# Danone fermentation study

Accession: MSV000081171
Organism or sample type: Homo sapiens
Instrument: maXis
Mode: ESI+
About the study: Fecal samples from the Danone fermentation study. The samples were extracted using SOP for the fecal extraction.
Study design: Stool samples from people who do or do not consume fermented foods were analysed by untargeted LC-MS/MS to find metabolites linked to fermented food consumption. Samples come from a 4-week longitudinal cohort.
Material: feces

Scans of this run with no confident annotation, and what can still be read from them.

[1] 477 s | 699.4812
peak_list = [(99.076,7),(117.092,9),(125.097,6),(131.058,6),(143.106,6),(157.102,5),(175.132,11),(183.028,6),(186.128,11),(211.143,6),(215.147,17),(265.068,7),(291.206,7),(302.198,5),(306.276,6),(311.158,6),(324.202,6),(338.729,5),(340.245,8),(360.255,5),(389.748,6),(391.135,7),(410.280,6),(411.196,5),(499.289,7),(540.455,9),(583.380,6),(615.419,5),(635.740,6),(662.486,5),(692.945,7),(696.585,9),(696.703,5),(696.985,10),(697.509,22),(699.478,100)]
Ion formula probably C40H68NaO8+. This ion alone may not settle the call.

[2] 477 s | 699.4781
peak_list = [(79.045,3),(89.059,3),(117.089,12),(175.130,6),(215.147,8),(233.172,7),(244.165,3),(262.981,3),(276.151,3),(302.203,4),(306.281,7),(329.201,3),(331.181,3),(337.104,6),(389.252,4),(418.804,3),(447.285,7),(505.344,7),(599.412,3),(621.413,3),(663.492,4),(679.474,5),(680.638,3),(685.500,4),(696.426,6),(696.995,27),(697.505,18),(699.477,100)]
Ion formula probably C40H68NaO8+. This ion alone may not settle the call.

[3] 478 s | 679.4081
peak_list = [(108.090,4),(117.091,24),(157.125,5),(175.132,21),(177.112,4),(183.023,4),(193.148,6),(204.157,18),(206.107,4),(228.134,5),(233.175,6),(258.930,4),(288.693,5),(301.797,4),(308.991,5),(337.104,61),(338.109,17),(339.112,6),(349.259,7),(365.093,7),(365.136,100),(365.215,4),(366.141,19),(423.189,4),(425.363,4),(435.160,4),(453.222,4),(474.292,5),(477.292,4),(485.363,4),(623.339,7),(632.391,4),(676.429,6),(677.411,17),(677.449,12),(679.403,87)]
Ion formula probably C37H59O11+. A better scan would help confirm this.

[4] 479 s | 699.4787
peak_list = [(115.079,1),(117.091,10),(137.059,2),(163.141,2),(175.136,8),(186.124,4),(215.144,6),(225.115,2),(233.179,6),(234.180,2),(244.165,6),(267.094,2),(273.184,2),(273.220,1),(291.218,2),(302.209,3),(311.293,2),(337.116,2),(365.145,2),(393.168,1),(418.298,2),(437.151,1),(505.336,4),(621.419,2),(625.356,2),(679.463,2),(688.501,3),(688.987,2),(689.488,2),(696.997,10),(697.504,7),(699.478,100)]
Ion formula probably C40H68NaO8+. This ion alone may not settle the call.

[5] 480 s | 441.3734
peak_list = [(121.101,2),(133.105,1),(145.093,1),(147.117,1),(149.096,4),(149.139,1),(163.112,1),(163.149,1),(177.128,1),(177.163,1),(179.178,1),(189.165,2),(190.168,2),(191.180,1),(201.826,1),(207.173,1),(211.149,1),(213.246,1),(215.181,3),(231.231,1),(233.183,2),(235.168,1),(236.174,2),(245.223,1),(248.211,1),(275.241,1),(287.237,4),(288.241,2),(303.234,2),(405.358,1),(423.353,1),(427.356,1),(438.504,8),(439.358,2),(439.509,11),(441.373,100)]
Ion formula probably C30H49O2+.

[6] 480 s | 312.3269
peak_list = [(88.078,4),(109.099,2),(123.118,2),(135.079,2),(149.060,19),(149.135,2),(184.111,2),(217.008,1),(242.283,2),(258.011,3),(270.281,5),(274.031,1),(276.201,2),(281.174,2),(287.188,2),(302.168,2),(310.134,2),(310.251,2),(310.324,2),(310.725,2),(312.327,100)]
Composition C20H42NO+; not identified further. A better scan would help confirm this.

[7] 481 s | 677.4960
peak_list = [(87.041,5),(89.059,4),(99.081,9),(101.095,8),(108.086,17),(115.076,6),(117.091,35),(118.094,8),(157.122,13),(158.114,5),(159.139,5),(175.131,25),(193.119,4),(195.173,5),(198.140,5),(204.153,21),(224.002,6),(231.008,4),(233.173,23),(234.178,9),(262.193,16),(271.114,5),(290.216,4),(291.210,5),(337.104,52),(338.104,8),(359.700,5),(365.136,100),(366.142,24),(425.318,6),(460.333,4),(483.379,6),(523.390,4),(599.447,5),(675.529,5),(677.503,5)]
Ion formula probably C40H69O8+. A better scan would help confirm this.

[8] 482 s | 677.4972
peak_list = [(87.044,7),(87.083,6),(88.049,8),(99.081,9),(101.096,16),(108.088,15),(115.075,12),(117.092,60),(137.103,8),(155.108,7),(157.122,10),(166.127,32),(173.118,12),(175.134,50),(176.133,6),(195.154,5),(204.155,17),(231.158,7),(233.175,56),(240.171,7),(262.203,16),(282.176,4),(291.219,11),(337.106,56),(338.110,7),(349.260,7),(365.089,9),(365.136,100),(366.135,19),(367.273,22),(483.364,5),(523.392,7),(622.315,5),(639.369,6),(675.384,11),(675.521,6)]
Ion formula probably C40H69O8+. A better scan would help confirm this.

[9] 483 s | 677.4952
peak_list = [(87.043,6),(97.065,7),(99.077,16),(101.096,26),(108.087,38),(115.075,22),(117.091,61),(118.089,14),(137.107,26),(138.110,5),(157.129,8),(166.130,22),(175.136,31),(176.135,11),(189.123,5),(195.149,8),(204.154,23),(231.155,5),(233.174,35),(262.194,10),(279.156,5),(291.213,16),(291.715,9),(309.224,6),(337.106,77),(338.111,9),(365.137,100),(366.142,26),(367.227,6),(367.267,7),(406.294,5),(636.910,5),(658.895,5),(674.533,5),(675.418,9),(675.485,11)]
Fragments with one fitting formula: 117.091 C6H13O2+, 115.075 C6H11O2+, 101.096 C6H13O+, 97.065 C6H9O+.

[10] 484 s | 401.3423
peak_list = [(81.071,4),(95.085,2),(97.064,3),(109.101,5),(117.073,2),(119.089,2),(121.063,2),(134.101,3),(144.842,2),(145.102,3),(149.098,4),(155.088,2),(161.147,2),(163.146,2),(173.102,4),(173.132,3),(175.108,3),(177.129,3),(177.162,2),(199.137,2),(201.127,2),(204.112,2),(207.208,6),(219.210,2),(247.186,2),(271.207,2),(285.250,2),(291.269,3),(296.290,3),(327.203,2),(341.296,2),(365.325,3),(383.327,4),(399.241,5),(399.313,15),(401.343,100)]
Ion formula probably C27H45O2+.

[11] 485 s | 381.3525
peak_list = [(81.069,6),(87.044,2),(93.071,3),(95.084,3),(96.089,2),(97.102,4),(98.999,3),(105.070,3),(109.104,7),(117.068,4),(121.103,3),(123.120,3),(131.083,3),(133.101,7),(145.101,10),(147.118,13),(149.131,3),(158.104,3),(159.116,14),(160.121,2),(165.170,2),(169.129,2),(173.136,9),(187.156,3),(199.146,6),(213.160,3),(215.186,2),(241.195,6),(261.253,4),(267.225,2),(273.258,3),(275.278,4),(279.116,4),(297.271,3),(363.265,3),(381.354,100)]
Fragments with one fitting formula: 159.116 C12H15+, 145.101 C11H13+, 133.101 C10H13+, 105.070 C8H9+, 87.044 C4H7O2+.

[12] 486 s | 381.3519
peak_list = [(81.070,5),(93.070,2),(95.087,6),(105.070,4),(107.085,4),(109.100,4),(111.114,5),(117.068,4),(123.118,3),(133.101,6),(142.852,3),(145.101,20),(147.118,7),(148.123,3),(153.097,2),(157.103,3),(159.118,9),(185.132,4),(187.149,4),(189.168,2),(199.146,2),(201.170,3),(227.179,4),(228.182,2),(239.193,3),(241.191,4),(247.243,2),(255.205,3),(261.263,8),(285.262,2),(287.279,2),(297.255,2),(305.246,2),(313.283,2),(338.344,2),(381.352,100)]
Ion formula probably C28H45+.

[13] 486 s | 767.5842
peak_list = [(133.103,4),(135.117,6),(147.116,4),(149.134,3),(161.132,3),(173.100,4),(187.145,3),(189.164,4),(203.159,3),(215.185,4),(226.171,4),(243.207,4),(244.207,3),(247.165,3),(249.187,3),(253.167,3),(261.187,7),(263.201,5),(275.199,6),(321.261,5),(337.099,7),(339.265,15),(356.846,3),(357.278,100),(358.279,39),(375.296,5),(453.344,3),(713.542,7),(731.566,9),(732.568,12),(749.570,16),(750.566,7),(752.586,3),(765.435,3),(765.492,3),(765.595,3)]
Tentatively CC(CCC(=O)OC(=O)CCC(C)C1CCC2C3C(O)CC4CC(O)CCC4(C)C3CCC12C)C1CCC2C3C(O)CC4CC(O)CCC4(C)C3CCC12C or a related isomer (C48H78O7, [M+H]+). Likely class: Steroids and steroid derivatives. A better scan would help confirm this.
Peak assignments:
- m/z 135.117 C10H15+
- m/z 263.201 C17H27O2+
- m/z 357.278 C24H37O2+
- m/z 732.568 C48H76O5+•
- m/z 749.570 C48H77O6+

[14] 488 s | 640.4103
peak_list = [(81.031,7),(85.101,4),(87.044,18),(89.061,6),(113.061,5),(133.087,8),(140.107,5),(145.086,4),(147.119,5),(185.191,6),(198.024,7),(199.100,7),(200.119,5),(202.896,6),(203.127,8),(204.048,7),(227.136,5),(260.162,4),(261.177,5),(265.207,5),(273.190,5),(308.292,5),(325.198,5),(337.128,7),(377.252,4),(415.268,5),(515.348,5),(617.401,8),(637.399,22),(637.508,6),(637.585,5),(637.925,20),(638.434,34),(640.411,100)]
Fragments with one fitting formula: 145.086 C7H13O3+, 140.107 C8H14NO+, 87.044 C4H7O2+, 85.101 C6H13+.

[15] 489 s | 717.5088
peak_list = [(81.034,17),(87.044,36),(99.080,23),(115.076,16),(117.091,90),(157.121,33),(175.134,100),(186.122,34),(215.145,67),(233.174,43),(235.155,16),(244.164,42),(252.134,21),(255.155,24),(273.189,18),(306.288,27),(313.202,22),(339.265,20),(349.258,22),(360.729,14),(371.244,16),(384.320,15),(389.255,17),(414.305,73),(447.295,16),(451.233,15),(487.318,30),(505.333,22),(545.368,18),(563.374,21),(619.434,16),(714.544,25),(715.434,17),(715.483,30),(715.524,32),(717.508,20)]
Fragments with one fitting formula: 117.091 C6H13O2+, 87.044 C4H7O2+.

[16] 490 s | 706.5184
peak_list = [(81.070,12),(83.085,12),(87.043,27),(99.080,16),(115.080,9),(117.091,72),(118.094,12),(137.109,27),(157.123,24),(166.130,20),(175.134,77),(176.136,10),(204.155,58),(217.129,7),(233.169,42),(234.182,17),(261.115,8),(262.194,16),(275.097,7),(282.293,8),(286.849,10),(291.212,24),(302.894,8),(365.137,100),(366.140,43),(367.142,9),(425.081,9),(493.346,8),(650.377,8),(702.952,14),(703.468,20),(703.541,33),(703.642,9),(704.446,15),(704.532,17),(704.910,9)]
Fragments with one fitting formula: 157.123 C9H17O2+, 117.091 C6H13O2+, 87.043 C4H7O2+, 81.070 C6H9+.
